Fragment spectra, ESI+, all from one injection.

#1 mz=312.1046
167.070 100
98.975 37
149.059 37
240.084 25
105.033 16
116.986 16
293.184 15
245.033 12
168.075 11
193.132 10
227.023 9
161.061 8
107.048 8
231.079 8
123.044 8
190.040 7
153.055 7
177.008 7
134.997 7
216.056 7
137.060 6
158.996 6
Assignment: Probably not a sample metabolite as such: calcium adduct ion, CaC17H20O3+. (p = 0.55). tR 194 s.

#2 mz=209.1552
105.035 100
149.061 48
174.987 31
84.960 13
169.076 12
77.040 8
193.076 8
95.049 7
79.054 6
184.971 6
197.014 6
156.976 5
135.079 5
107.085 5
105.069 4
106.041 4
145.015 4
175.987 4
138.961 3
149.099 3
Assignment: The ion is C13H21O2+. Some main peaks are unassigned, so the spectrum may be mixed. tR 284 s.

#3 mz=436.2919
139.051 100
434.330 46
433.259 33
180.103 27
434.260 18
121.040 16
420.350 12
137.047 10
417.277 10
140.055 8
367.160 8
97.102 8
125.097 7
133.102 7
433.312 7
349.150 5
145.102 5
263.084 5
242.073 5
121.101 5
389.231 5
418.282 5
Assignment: Tentative composition C24H39N2O5+. The selected precursor is its M+1 isotope peak. (p = 0.71). tR 322 s.

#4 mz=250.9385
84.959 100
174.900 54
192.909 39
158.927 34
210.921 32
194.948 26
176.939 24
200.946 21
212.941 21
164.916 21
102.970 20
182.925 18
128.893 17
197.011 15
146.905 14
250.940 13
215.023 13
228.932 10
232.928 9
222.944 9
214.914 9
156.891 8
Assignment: Reads as inorganic or metal-containing ion. (p = 0.80). tR 737 s.

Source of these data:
Organism: Homo sapiens
Acquired on: impact
Study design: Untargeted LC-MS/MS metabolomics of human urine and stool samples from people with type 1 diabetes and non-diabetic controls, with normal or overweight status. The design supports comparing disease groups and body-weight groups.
Material: Stool
Method: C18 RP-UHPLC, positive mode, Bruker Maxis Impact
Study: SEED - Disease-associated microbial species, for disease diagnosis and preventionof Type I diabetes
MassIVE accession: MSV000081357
